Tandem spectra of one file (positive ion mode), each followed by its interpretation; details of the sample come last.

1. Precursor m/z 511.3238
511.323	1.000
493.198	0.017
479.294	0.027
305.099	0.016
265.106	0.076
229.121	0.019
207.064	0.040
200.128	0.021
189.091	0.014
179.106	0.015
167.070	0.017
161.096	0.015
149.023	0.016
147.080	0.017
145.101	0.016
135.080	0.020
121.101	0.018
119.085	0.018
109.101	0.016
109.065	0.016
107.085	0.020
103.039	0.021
Low-mass fragments fit 167.070 C9H11O3+, 145.101 C11H13+, 135.080 C9H11O+, 121.101 C9H13+, 119.085 C9H11+, 109.101 C8H13+, 109.065 C7H9O+, 107.085 C8H11+, 103.039 C4H7O3+. No confident formula. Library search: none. Observed at 437 s.

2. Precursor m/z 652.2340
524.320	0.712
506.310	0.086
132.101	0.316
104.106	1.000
Low-mass fragments fit 132.101 C6H14NO2+, 104.106 C5H14NO+. Commonly read as 104.106 (choline), though other structures fit. No confident formula. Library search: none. Observed at 450 s.

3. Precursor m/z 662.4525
662.451	1.000 = C40H60N3O5+ (precursor)
644.440	0.268 = C40H58N3O4+ (H2O lost)
537.248	0.021
429.309	0.501 = C26H41N2O3+
427.294	0.158 = C26H39N2O3+
411.299	0.099 = C26H39N2O2+
409.288	0.045 = C31H37+
362.253	0.025
286.179	0.049 = C18H24NO2+
262.215	0.030 = C17H28NO+
184.072	0.024
148.075	0.049 = C9H10NO+
147.115	0.021 = C11H15+
Ion formula probably C40H60N3O5+. Observed at 457 s.

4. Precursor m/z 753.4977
753.494	1.000 = C44H70N2O6P+ (precursor)
626.378	0.006
184.072	0.008 = C5H15NO4P+
104.106	0.006 = C5H14NO+
Ion formula probably C44H70N2O6P+. Observed at 485 s.

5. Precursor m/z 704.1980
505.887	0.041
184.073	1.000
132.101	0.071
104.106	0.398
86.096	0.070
Low-mass fragments fit 104.106 C5H14NO+, 86.096 C5H12N+. Commonly read as 104.106 (choline), though other structures fit. No confident formula. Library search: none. Observed at 539 s.

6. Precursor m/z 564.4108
564.410	1.000 = C29H58NO9+ (precursor)
491.374	0.009
490.374	0.027 = C26H52NO7+ (C3H6O2 lost)
341.267	0.008 = C20H37O4+
313.273	0.013 = C19H37O3+
175.059	0.006 = C7H11O5+
132.102	0.010 = C6H14NO2+
105.110	0.008
104.107	0.046 = C5H14NO+
103.038	0.010 = C4H7O3+
73.028	0.008 = C3H5O2+
Ion formula probably C29H58NO9+. This ion alone may not settle the call. Observed at 543 s.

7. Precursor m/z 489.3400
489.338	1.000 = C24H50NaO8+ (precursor)
135.116	0.005 = C10H15+
133.101	0.005 = C10H13+
121.101	0.005 = C9H13+
109.101	0.005 = C8H13+
104.107	0.006
Likely formula C24H50O8 ([M+Na]+, ion C24H50NaO8+). This ion alone may not settle the call. Observed at 568 s.

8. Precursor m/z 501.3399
501.337	1.000 = C25H50NaO8+ (precursor)
469.251	0.011
421.221	0.013
385.234	0.012
319.114	0.061
301.180	0.030
259.170	0.012
231.063	0.012
213.052	0.016
175.148	0.013 = C13H19+
169.025	0.058
157.086	0.021 = C8H13O3+
145.101	0.014 = C11H13+
133.101	0.014 = C10H13+
133.085	0.066 = C6H13O3+
124.999	0.062
121.101	0.012 = C9H13+
109.101	0.017 = C8H13+
107.085	0.013 = C8H11+
95.085	0.014 = C7H11+
89.059	0.046 = C4H9O2+
71.085	0.018 = C5H11+
Ion formula probably C25H50NaO8+. A better scan would help confirm this. Observed at 616 s.
Possible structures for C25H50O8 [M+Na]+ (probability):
  CCCCCCCCCCCCCOCCOCCOCCOCCOCCOCC(=O)O 11%
  something else 89%

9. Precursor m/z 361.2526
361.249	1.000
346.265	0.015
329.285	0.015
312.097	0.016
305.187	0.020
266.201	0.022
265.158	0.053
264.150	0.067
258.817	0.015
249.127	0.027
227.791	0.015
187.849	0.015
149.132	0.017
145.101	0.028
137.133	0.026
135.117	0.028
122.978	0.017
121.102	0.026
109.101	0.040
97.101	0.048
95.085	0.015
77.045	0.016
Formula candidates: C26H33O+ (score 0.70, explains 47%). Assuming C26H33O+: peaks explained: 265.158 C19H21O+, 249.127 C18H17O+, 149.132 C11H17+, 145.101 C11H13+, 137.133 C10H17+, 135.117 C10H15+, 109.101 C8H13+, 97.101 C7H13+, 95.085 C7H11+. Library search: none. Observed at 676 s.

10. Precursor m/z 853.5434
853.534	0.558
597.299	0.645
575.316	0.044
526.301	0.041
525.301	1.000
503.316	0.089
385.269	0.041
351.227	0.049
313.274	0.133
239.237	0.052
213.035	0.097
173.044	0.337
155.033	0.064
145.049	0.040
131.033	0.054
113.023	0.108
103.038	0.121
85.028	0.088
Low-mass fragments fit 173.044 C7H9O5+, 155.033 C7H7O4+, 113.023 C5H5O3+, 103.038 C4H7O3+, 85.028 C4H5O2+. No confident formula. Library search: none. Observed at 763 s.

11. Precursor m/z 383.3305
383.329	1.000 = C27H43O+ (precursor)
365.318	0.029 = C27H41+ (H2O lost)
327.078	0.036
284.924	0.011
281.231	0.012
265.940	0.013
247.052	0.013
216.082	0.012
193.105	0.011
163.111	0.010 = C11H15O+
157.101	0.013 = C12H13+
121.064	0.146 = C8H9O+
109.101	0.019 = C8H13+
107.049	0.027 = C7H7O+
104.853	0.013
95.085	0.020 = C7H11+
81.070	0.022 = C6H9+
71.011	0.010
66.062	0.010
57.890	0.011
Ion formula probably C27H43O+. Observed at 764 s.
Possible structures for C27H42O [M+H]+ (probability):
  CC(C)CCCC(C)C1CCC2C3CCC4=CC=CC(=O)C4(C)C3CCC12C 10%
  CC(C)CCCC(C)C1CCC2C3CCC4=CC(=O)C=CC4(C)C3CCC12C 9%
  CC(C)CCCC(C)C1CCC2C3CC=C4C(=O)C=CCC4(C)C3CCC12C 5%
  something else 76%

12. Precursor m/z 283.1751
283.172	0.220 = C12H27O7+ (precursor)
255.138	0.045
239.149	0.071 = C10H23O6+ (C2H4O lost)
227.108	0.043
195.123	0.046 = C8H19O5+ (C4H8O2 lost)
177.112	0.111 = C8H17O4+
133.085	0.852 = C6H13O3+
130.085	0.102
107.070	0.102 = C4H11O3+
89.059	1.000 = C4H9O2+
[M+H]+ of C12H26O7; best candidate, uncertain: Hexaethylene glycol, OCCOCCOCCOCCOCCOCCO. Observed at 856 s.
Possible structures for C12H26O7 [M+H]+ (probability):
  Hexaethylene glycol, OCCOCCOCCOCCOCCOCCO 68%
  something else 32%

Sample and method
Source given for the study: environmental samples
Instrument: LTQ Orbitrap Elite
Study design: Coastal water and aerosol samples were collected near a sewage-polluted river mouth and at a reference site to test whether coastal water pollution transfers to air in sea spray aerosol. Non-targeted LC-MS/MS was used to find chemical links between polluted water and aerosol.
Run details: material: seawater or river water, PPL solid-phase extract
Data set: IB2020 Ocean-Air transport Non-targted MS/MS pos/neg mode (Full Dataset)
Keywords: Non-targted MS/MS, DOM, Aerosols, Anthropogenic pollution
